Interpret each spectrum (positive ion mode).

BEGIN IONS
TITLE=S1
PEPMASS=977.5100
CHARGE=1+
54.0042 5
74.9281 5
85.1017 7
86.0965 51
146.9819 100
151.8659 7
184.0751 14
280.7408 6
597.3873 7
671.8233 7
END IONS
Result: No confident formula. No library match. RT 391 s.

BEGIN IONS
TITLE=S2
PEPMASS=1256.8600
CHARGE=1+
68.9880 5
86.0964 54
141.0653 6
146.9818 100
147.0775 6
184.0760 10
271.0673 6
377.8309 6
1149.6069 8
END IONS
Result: No confident formula. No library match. RT 371 s.

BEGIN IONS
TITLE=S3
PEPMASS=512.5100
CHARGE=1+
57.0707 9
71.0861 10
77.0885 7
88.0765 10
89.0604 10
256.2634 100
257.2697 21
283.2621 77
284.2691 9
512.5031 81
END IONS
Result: No confident formula. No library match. RT 347 s.

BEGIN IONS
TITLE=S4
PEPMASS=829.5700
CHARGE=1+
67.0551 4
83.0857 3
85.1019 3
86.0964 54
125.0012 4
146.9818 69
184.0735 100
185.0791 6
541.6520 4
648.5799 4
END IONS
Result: Best ion formula, uncertain: C44H82N2O10P+. This ion alone may not settle the call. Estimated probability 0.89. RT 353 s.

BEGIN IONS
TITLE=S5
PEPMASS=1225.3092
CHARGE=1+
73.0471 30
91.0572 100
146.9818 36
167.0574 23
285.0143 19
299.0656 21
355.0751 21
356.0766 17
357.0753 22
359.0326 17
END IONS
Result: No confident formula. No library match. RT 435 s.

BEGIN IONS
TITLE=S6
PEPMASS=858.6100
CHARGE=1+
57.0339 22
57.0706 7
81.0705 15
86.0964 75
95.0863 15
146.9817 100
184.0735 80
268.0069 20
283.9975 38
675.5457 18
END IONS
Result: No confident formula. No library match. RT 339 s.

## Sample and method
Mass spectrometer: Q Exactive
Study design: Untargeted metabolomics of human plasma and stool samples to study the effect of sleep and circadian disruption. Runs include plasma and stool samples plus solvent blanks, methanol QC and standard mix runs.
Run type: blank
Method: C18 RP-UHPLC, positive mode, Q Exactive
Study: ONR HumanStudy
Accession: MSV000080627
